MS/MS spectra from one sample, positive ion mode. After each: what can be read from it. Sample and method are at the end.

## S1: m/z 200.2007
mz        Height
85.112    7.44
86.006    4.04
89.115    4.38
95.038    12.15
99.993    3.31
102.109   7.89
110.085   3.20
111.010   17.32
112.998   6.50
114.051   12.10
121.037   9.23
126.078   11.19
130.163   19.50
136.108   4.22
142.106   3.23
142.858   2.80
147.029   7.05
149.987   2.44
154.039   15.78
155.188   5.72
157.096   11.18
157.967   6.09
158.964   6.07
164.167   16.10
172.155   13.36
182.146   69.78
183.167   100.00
Tentative composition C12H26NO+. Observed at 12.9 min.

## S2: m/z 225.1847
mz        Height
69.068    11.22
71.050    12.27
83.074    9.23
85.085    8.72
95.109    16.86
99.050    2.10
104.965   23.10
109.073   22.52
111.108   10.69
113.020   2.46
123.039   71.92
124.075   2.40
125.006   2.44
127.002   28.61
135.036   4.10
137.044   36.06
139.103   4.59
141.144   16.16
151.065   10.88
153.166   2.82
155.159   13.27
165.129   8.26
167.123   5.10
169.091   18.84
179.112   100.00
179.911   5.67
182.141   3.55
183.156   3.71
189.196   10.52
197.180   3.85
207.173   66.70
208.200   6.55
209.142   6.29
Ion formula C14H25O2+; adduct and structure open. A better scan would help confirm this. Some main peaks are unassigned, so the spectrum may be mixed. Observed at 12.4 min.

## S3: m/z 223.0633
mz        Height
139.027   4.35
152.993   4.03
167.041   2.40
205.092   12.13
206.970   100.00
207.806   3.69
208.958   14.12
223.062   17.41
Likely siloxane background ion. A better scan would help confirm this. Estimated probability 0.93. Observed at 12.1 min.

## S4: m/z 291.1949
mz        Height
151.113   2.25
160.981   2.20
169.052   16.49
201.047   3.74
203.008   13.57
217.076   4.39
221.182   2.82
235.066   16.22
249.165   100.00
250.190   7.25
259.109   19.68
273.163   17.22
Ion formula C18H27O3+; adduct and structure open. A better scan would help confirm this. Some main peaks are unassigned, so the spectrum may be mixed. Observed at 12.1 min.

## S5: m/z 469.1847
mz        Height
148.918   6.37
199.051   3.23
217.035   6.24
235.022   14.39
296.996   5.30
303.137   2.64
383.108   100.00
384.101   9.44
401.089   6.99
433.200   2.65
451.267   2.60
Tentative composition C26H29O8+. This ion alone may not settle the call. Some main peaks are unassigned, so the spectrum may be mixed. Observed at 12.1 min.

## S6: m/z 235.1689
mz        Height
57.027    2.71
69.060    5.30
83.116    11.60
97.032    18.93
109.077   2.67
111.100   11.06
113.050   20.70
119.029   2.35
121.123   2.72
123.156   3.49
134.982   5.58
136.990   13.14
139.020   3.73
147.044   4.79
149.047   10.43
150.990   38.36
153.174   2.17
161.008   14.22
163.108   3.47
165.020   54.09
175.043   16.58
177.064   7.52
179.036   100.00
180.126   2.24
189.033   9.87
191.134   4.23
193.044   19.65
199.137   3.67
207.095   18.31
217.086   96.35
Ion formula C15H23O2+; adduct and structure open. A better scan would help confirm this. Some main peaks are unassigned, so the spectrum may be mixed. Observed at 12.6 min.

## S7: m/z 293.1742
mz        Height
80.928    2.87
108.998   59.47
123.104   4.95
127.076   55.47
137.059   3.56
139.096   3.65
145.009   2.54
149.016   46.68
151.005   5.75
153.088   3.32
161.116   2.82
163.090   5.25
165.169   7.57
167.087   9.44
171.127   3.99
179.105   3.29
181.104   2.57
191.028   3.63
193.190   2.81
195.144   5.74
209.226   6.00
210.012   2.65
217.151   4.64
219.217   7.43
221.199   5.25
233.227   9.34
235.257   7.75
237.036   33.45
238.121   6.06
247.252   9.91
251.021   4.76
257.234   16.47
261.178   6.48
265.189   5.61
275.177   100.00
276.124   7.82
Tentative composition C17H25O4+. Some main peaks are unassigned, so the spectrum may be mixed. Observed at 12.4 min.

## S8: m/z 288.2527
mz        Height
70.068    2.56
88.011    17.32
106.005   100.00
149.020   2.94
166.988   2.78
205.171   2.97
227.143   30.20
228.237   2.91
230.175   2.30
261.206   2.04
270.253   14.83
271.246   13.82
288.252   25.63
Tentative composition C16H34NO3+. A better scan would help confirm this. Observed at 12.3 min.

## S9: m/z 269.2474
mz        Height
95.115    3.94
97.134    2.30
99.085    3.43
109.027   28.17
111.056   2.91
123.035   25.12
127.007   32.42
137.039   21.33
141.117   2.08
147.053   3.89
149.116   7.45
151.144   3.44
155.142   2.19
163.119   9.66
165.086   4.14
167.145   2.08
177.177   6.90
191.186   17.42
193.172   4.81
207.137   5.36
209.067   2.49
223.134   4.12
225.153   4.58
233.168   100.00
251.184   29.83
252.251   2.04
Ion formula C17H33O2+; adduct and structure open. A better scan would help confirm this. Some main peaks are unassigned, so the spectrum may be mixed. Observed at 12.9 min.

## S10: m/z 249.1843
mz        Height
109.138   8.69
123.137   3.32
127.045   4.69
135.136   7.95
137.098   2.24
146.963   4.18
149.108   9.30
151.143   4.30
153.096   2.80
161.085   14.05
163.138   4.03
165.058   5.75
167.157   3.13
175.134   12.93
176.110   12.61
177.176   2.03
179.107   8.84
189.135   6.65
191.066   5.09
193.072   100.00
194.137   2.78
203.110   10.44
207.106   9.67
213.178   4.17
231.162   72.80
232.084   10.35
Tentative composition C16H25O2+. This ion alone may not settle the call. Some main peaks are unassigned, so the spectrum may be mixed. Observed at 12.3 min.

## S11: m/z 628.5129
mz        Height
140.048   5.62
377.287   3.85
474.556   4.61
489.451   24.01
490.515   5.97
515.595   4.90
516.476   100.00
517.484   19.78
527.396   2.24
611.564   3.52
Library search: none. Ranked ion formulas (unconfirmed): C36H70NO7+ 0.55. Under C36H70NO7+: fragment formulas: 516.476 C34H62NO2+, 489.451 C29H61O5+. Observed at 12.2 min.

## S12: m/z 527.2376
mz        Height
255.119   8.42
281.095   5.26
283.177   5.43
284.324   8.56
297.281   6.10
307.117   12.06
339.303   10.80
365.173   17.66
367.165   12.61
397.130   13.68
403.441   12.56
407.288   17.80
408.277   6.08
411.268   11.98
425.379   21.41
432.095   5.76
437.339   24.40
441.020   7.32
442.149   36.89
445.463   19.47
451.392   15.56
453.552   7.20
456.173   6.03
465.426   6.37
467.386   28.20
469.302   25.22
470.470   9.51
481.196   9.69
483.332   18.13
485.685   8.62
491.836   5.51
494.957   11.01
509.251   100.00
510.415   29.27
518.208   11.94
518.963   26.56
Tentative composition C28H35N2O8+. This ion alone may not settle the call. Some main peaks are unassigned, so the spectrum may be mixed. Observed at 12.1 min.

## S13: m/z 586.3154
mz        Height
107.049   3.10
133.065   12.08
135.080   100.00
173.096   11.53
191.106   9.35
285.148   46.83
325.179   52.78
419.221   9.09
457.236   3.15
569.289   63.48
Tentatively CC(C)(c1ccc(O)cc1)c1ccc(OCC(O)COc2ccc(C(C)(C)c3ccc(OCC4CO4)cc3)cc2)cc1 or a related isomer (C36H40O6, [M+NH4]+). Class: Benzene and substituted derivatives. Estimated probability 0.50. Observed at 12.5 min.
Chance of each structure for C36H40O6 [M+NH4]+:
  39% CC(C)(c1ccc(O)cc1)c1ccc(OCC(O)COc2ccc(C(C)(C)c3ccc(OCC4CO4)cc3)cc2)cc1
  32% CC1(C)c2ccc(cc2)OCC(O)COc2ccc(cc2)C(C)(C)c2ccc(cc2)OCC(O)COc2ccc1cc2
  29% not listed
Peak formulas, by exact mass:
  133.065 = C9H9O+
  135.080 = C9H11O+
  173.096 = C12H13O+
  191.106 = C12H15O2+
  285.148 = C18H21O3+
  325.179 = C21H25O3+
  419.221 = C27H31O4+ loss of C9H13NO2
  569.289 = C36H41O6+ loss of NH3

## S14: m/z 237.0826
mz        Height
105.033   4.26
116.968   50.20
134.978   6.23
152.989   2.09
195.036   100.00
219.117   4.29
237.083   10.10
Probably not a sample metabolite as such: calcium adduct ion, CaC8H21O3S+. Estimated probability 0.93. Observed at 12.7 min.

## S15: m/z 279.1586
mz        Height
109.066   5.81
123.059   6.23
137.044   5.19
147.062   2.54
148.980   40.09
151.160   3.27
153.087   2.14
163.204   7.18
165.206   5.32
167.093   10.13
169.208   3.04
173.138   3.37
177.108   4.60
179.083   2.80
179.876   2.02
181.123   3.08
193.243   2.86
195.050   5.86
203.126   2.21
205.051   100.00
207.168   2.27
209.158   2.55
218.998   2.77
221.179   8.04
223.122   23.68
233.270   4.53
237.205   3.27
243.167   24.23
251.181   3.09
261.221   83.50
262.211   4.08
Ion formula C16H23O4+; adduct and structure open. A better scan would help confirm this. Some main peaks are unassigned, so the spectrum may be mixed. Observed at 12.2 min.

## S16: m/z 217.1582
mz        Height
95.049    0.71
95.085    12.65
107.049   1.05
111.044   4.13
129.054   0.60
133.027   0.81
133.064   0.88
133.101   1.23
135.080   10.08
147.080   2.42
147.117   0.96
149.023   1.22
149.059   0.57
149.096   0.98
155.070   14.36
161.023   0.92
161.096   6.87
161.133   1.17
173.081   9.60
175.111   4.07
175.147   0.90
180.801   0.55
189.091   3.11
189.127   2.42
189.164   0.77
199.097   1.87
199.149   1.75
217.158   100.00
Ion formula C15H21O+; adduct and structure open. Estimated probability 0.97. Observed at 12.4 min.
Peak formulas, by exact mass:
  95.049 = C6H7O+ loss of C9H14
  95.085 = C7H11+ loss of C8H10O
  107.049 = C7H7O+ loss of C8H14
  133.064 = C9H9O+ loss of C6H12
  133.101 = C10H13+ loss of C5H8O
  135.080 = C9H11O+ loss of C6H10
  147.080 = C10H11O+ loss of C5H10
  147.117 = C11H15+ loss of C4H6O
  149.096 = C10H13O+ loss of C5H8
  161.096 = C11H13O+ loss of C4H8
  161.133 = C12H17+ loss of C3H4O
  175.111 = C12H15O+ loss of C3H6
  175.147 = C13H19+ loss of C2H2O
  189.127 = C13H17O+ loss of C2H4
  189.164 = C14H21+ loss of CO
  199.149 = C15H19+ loss of H2O
  217.158 = C15H21O+ precursor

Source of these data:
Organism or sample type: Homo sapiens
Mass spectrometer: LTQ Orbitrap Velos
Preparation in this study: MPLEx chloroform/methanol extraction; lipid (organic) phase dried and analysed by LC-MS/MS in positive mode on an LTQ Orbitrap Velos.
Sample metadata: treatment: icMERS-CoV infection; material: Calu-3 2B4 cells; time: 0 hours; method: lipidomics, positive mode
Title: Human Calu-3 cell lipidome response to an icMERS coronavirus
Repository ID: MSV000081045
